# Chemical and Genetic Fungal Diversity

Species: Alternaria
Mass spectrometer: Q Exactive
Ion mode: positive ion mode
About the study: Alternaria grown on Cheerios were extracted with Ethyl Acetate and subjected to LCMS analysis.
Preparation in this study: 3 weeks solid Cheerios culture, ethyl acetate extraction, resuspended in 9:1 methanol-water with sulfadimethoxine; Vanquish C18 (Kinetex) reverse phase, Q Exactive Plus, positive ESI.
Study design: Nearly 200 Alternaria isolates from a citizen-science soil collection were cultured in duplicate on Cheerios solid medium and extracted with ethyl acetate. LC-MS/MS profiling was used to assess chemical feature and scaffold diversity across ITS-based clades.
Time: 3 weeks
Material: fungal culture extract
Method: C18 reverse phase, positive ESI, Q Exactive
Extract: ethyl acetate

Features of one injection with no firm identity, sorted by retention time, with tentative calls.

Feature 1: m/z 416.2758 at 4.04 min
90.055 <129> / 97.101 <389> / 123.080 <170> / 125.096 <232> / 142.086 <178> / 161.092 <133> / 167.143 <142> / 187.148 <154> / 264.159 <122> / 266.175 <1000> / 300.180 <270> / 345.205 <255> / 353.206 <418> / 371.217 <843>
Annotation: Fragments with one fitting formula: 167.143 C11H19O+, 161.092 C6H13N2O3+, 142.086 C7H12NO2+, 125.096 C8H13O+, 123.080 C8H11O+, 97.101 C7H13+, 90.055 C3H8NO2+. No formula scored well. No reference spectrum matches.

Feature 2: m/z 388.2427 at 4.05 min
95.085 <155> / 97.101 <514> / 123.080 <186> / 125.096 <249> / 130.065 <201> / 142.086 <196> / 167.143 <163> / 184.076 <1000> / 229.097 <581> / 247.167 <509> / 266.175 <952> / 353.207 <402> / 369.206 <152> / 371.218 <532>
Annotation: Neutral losses: H2O + NH3 to 353.207. Formula candidates: C18H34N3O6+, score 0.74. If right, neutral C18H33N3O6, [M+H]+. Assuming C18H34N3O6+: fragments: 371.218 C18H31N2O6+, 353.207 C18H29N2O5+, 266.175 C15H24NO3+, 184.076 C12H10NO+, 167.143 C11H19O+, 142.086 C7H12NO2+, 130.065 C9H8N+, 125.096 C8H13O+, 123.080 C8H11O+, 97.101 C7H13+, 95.085 C7H11+. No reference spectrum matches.

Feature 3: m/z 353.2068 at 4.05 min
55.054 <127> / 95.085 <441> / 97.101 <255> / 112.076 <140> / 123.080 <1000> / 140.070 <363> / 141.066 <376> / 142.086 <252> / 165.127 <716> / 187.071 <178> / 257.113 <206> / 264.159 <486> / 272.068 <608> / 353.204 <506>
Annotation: Fragments with one fitting formula: 165.127 C11H17O+, 142.086 C7H12NO2+, 141.066 C6H9N2O2+, 140.070 C7H10NO2+, 123.080 C8H11O+, 112.076 C6H10NO+, 97.101 C7H13+, 95.085 C7H11+, 55.054 C4H7+. No formula scored well. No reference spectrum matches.

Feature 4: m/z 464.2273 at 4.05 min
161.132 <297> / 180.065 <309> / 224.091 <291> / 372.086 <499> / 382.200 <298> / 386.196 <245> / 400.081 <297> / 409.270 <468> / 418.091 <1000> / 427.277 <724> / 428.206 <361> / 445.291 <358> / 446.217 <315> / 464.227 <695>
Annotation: Ion formula probably C24H34NO8+.
Annotated peaks: 161.132 = C12H17+ | 180.065 = C9H10NO3+ | 224.091 = C11H14NO4+ | 382.200 = C23H28NO4+ (CH6O4 lost) | 386.196 = C22H28NO5+ (C2H6O3 lost) | 428.206 = C24H30NO6+ (2 H2O lost) | 446.217 = C24H32NO7+ (H2O lost) | 464.227 = C24H34NO8+ precursor

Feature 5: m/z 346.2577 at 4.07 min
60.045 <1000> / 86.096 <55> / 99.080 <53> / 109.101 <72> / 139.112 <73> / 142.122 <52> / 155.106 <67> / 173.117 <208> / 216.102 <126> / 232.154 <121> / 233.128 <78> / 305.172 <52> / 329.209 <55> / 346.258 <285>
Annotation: Ion formula probably C18H36NO5+. This ion alone may not settle the call.
Annotated peaks: 60.045 = C2H6NO+ | 86.096 = C5H12N+ | 99.080 = C6H11O+ | 109.101 = C8H13+ | 139.112 = C9H15O+ | 142.122 = C8H16NO+ | 155.106 = C9H15O2+ | 173.117 = C9H17O3+ | 232.154 = C11H22NO4+ | 346.258 = C18H36NO5+ precursor

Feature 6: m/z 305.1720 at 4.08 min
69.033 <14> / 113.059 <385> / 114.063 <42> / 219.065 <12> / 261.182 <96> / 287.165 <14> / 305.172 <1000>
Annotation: Ion formula probably C16H26NaO4+.
Annotated peaks: 113.059 = C6H9O2+ | 261.182 = C15H26NaO2+ (CO2 lost) | 305.172 = C16H26NaO4+ precursor

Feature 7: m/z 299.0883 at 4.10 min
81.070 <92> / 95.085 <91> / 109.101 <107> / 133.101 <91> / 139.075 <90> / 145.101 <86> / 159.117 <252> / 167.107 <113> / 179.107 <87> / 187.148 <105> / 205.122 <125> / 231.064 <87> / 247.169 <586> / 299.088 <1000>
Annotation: Ion C15H16NaO5+, likely [M+Na]+ of C15H16O5; structure open. This ion alone may not settle the call.
Annotated peaks: 81.070 = C6H9+ | 95.085 = C7H11+ | 109.101 = C8H13+ | 133.101 = C10H13+ | 139.075 = C8H11O2+ | 145.101 = C11H13+ | 159.117 = C12H15+ | 179.107 = C11H15O2+ | 231.064 = C13H11O4+ (C2H5NaO lost) | 299.088 = C15H16NaO5+ precursor

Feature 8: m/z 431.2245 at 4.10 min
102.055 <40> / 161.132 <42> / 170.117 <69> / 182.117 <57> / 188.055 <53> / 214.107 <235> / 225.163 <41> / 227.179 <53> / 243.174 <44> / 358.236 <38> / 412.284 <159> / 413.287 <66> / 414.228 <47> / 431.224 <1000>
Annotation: Fragments with one fitting formula: 170.117 C9H16NO2+, 161.132 C12H17+, 102.055 C4H8NO2+. No formula scored well. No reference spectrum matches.

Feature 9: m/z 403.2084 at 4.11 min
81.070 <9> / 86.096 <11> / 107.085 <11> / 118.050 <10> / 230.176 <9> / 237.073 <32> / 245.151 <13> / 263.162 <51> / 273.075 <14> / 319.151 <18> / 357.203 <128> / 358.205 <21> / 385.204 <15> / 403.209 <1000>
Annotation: Ion C21H32NaO6+, likely [M+Na]+ of C21H32O6; structure open.
Annotated peaks: 81.070 = C6H9+ | 107.085 = C8H11+ | 237.073 = C10H14NaO5+ | 245.151 = C14H22NaO2+ | 263.162 = C14H24NaO3+ | 319.151 = C16H24NaO5+ (C5H8O lost) | 357.203 = C20H30NaO4+ (CH2O2 lost) | 403.209 = C21H32NaO6+ precursor

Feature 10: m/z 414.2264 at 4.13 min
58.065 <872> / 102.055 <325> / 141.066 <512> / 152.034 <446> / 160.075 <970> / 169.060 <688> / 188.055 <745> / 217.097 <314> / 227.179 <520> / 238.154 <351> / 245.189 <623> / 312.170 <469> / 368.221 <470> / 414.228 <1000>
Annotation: Ion formula probably C24H32NO5+. This scan alone may not settle the call.
Annotated peaks: 58.065 = C3H8N+ | 102.055 = C4H8NO2+ | 152.034 = C7H6NO3+ | 160.075 = C10H10NO+ | 188.055 = C7H10NO5+ | 227.179 = C17H23+ | 245.189 = C17H25O+ | 368.221 = C23H30NO3+ (CH2O2 lost) | 414.228 = C24H32NO5+ precursor

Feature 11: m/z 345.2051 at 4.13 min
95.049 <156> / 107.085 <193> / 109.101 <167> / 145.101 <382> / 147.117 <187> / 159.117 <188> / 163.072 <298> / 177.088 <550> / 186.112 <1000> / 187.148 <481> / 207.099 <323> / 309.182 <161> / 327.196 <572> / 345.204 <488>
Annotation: Composition C21H29O4+; not identified further.
Annotated peaks: 95.049 = C6H7O+ | 107.085 = C8H11+ | 109.101 = C8H13+ | 145.101 = C11H13+ | 147.117 = C11H15+ | 159.117 = C12H15+ | 187.148 = C14H19+ | 345.204 = C21H29O4+ precursor

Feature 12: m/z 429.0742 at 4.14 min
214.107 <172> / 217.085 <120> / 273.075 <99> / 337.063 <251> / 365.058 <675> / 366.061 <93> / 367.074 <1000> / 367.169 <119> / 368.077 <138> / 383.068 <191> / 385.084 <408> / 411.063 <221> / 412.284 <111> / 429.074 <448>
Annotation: Ion C20H17N2O7S+, likely [M+H]+ of C20H16N2O7S; structure open.
Annotated peaks: 217.085 = C13H13O3+ | 273.075 = C15H13O5+ | 337.063 = C18H13N2O3S+ (C2H4O4 lost) | 365.058 = C19H13N2O4S+ (CH2O2 + H2O lost) | 367.074 = C19H15N2O4S+ (CH2O3 lost) | 383.068 = C19H15N2O5S+ (CH2O2 lost) | 385.084 = C19H17N2O5S+ (CO2 lost) | 411.063 = C20H15N2O6S+ (H2O lost) | 429.074 = C20H17N2O7S+ precursor

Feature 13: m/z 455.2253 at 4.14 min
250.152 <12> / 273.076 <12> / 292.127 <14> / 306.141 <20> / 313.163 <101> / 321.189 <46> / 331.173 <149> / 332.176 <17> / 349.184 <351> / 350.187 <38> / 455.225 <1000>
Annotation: Tentatively CC(C)CC1NC(=O)C(C)N(C)C(=O)CNC(=O)C(C(O)c2ccccc2)N(C)C1=O or a related isomer (C22H32N4O5, [M+Na]+).
Possible structures for C22H32N4O5 [M+Na]+ (probability): 0.52 CC(C)CC1NC(=O)C(C)N(C)C(=O)CNC(=O)C(C(O)c2ccccc2)N(C)C1=O | 0.48 other
Annotated peaks: 306.141 = C13H21N3NaO4+ | 313.163 = C15H22N4NaO2+ | 321.189 = C14H26N4NaO3+ | 331.173 = C15H24N4NaO3+ | 349.184 = C15H26N4NaO4+ | 455.225 = C22H32N4NaO5+ precursor

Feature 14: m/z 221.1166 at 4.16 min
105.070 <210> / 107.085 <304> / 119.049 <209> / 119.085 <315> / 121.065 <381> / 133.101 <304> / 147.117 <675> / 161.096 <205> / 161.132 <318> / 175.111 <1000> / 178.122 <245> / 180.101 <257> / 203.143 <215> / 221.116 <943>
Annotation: Ion C13H17O3+, likely [M+H]+ of C13H16O3; structure open.
Annotated peaks: 105.070 = C8H9+ | 107.085 = C8H11+ | 119.049 = C8H7O+ | 119.085 = C9H11+ | 121.065 = C8H9O+ | 133.101 = C10H13+ (C3H4O3 lost) | 147.117 = C11H15+ (C2H2O3 lost) | 161.096 = C11H13O+ (C2H4O2 lost) | 175.111 = C12H15O+ (CH2O2 lost) | 221.116 = C13H17O3+ precursor

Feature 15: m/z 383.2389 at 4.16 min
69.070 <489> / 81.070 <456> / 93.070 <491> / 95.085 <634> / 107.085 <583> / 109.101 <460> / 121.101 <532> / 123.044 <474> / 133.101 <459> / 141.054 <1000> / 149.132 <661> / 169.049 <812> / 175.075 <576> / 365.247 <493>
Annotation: Fragments with one fitting formula: 169.049 C8H9O4+, 149.132 C11H17+, 141.054 C7H9O3+, 133.101 C10H13+, 123.044 C7H7O2+, 109.101 C8H13+, 107.085 C8H11+, 95.085 C7H11+, 93.070 C7H9+, 81.070 C6H9+, 69.070 C5H9+. No formula scored well. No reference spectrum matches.

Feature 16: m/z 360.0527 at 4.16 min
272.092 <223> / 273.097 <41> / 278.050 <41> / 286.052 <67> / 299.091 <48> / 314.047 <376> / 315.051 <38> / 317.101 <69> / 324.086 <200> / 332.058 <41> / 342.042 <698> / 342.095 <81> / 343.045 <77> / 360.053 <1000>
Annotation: Ion C17H14NO6S+, likely [M+H]+ of C17H13NO6S; structure open.
Annotated peaks: 272.092 = C15H14NO4+ (C2O2S lost) | 286.052 = C15H12NO3S+ (C2H2O3 lost) | 314.047 = C16H12NO4S+ (CH2O2 lost) | 332.058 = C16H14NO5S+ (CO lost) | 342.042 = C17H12NO5S+ (H2O lost) | 360.053 = C17H14NO6S+ precursor

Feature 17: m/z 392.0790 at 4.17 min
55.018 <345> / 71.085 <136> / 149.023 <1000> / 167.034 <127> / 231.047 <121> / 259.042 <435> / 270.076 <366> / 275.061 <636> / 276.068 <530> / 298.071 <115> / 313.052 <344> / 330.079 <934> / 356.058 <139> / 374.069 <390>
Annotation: Likely metal adduct ion.

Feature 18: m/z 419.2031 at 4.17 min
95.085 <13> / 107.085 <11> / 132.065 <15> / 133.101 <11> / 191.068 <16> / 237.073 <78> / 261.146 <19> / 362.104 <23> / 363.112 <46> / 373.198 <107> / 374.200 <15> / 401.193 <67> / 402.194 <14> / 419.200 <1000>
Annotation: Neutral losses: H2O to 401.193, CH2O2 to 373.198. Formula candidates: C21H32NaO7+, score 0.55. If right, neutral C21H32O7, [M+Na]+. Assuming C21H32NaO7+: fragment formulas: 401.193 C21H30NaO6+, 373.198 C20H30NaO5+, 261.146 C14H22NaO3+, 237.073 C10H14NaO5+, 191.068 C9H12NaO3+, 133.101 C10H13+, 107.085 C8H11+, 95.085 C7H11+. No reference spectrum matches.

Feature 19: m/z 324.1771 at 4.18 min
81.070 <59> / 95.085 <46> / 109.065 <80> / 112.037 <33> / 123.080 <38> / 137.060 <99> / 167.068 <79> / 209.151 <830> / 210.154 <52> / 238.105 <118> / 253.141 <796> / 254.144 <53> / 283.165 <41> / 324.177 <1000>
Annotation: Ion C15H27NNaO5+, likely [M+Na]+ of C15H27NO5; structure open.
Possible structures for C15H27NO5 [M+Na]+ (probability): 0.06 CC(NC(=O)C(C)C1CCC(CC(O)C(C)C)O1)C(=O)O (in silico) | 0.05 CCC(O)C(C)C1CCC(C(C)C(=O)NC(C)C(=O)O)O1 (in silico) | 0.89 other
Annotated peaks: 81.070 = C6H9+ | 95.085 = C7H11+ | 109.065 = C7H9O+ | 112.037 = C3H7NNaO2+ | 123.080 = C8H11O+ | 137.060 = C8H9O2+ | 167.068 = C7H12NaO3+ | 209.151 = C11H22NaO2+ | 238.105 = C10H17NNaO4+ (C5H10O lost) | 253.141 = C12H22NaO4+ (C3H5NO lost) | 324.177 = C15H27NNaO5+ precursor

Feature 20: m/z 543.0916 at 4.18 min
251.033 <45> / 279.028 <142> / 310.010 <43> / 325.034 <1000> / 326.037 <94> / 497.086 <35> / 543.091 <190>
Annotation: No formula scored well. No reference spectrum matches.

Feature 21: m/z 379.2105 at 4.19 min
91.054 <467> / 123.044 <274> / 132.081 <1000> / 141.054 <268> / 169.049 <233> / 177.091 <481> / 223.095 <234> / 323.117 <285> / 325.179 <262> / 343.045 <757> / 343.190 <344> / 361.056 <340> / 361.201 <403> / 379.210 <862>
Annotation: Ion C21H31O6+, likely [M+H]+ of C21H30O6; structure open.
Annotated peaks: 91.054 = C7H7+ | 123.044 = C7H7O2+ | 141.054 = C7H9O3+ | 169.049 = C8H9O4+ | 177.091 = C11H13O2+ | 223.095 = C12H15O4+ | 325.179 = C21H25O3+ (3 H2O lost) | 343.190 = C21H27O4+ (2 H2O lost) | 361.201 = C21H29O5+ (H2O lost) | 379.210 = C21H31O6+ precursor

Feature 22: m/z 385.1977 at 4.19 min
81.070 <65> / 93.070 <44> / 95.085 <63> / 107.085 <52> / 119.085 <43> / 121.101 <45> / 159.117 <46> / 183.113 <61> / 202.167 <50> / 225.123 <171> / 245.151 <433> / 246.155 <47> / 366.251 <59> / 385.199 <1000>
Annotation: Ion formula probably C21H30NaO5+.
Annotated peaks: 81.070 = C6H9+ | 93.070 = C7H9+ | 95.085 = C7H11+ | 107.085 = C8H11+ | 119.085 = C9H11+ | 159.117 = C12H15+ | 245.151 = C14H22NaO2+ | 385.199 = C21H30NaO5+ precursor

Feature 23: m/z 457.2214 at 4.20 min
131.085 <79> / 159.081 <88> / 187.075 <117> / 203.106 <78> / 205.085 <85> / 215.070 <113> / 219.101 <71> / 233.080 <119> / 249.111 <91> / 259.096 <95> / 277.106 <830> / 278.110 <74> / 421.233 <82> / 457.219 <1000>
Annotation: Composition C26H33O7+; not identified further. This scan alone may not settle the call.
Annotated peaks: 131.085 = C10H11+ | 159.081 = C11H11O+ | 187.075 = C12H11O2+ | 203.106 = C13H15O2+ | 205.085 = C12H13O3+ | 215.070 = C13H11O3+ | 219.101 = C13H15O3+ | 233.080 = C13H13O4+ | 249.111 = C14H17O4+ | 259.096 = C15H15O4+ | 277.106 = C15H17O5+ | 457.219 = C26H33O7+ precursor

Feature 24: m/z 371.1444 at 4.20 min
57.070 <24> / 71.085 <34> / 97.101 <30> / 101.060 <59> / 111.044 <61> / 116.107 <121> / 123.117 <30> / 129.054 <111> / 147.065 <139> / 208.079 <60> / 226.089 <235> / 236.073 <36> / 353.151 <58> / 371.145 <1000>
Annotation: Composition C19H24NaO6+; not identified further. This scan alone may not settle the call.

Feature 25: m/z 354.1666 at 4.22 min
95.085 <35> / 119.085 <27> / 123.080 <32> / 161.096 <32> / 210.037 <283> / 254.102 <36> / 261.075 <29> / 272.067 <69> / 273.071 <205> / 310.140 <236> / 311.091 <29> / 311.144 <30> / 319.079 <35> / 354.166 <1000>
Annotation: Ion C19H25NNaO4+, likely [M+Na]+ of C19H25NO4; structure open.

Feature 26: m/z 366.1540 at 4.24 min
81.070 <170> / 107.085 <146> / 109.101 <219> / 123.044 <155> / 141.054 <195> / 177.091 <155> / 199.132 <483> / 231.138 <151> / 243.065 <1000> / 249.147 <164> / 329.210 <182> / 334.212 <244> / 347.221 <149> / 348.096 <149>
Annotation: Ion formula probably C18H24NO7+.
Annotated peaks: 81.070 = C6H9+ | 107.085 = C8H11+ | 109.101 = C8H13+ | 123.044 = C7H7O2+ | 141.054 = C7H9O3+ | 177.091 = C11H13O2+ | 199.132 = C11H19O3+ | 231.138 = C15H19O2+ | 249.147 = C15H21O3+

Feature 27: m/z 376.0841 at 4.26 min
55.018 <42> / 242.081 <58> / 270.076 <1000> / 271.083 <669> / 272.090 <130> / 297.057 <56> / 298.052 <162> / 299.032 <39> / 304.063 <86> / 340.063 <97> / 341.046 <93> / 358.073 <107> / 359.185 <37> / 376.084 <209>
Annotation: Ion C18H18NO6S+, likely [M+H]+ of C18H17NO6S; structure open.
Annotated peaks: 55.018 = C3H3O+ | 242.081 = C14H12NO3+ | 270.076 = C15H12NO4+ | 271.083 = C15H13NO4+• | 297.057 = C17H13O3S+ (CH5NO3 lost) | 298.052 = C16H12NO3S+ (C2H6O3 lost) | 304.063 = C15H14NO4S+ (C3H4O2 lost) | 340.063 = C18H14NO4S+ (2 H2O lost) | 358.073 = C18H16NO5S+ (H2O lost) | 376.084 = C18H18NO6S+ precursor

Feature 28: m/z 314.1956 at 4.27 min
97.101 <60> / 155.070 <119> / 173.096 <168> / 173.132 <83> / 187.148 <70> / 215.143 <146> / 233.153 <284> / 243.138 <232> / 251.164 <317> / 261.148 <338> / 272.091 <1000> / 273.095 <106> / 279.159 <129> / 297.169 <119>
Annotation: Ion C16H28NO5+, likely [M+NH4]+ of C16H24O5; structure open.
Annotated peaks: 97.101 = C7H13+ | 155.070 = C8H11O3+ | 173.132 = C13H17+ | 187.148 = C14H19+ | 215.143 = C15H19O+ (CH9NO4 lost) | 233.153 = C15H21O2+ (CH7NO3 lost) | 243.138 = C16H19O2+ (H9NO3 lost) | 251.164 = C15H23O3+ (CH5NO2 lost) | 261.148 = C16H21O3+ (2 H2O + NH3 lost) | 279.159 = C16H23O4+ (H2O + NH3 lost) | 297.169 = C16H25O5+ (NH3 lost)

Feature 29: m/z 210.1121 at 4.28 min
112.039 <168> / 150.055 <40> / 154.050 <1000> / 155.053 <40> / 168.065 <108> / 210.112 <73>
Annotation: Ion C11H16NO3+, likely [M+H]+ of C11H15NO3; structure open.
Annotated peaks: 112.039 = C5H6NO2+ (C6H10O lost) | 154.050 = C7H8NO3+ (C4H8 lost) | 168.065 = C8H10NO3+ (C3H6 lost) | 210.112 = C11H16NO3+ precursor
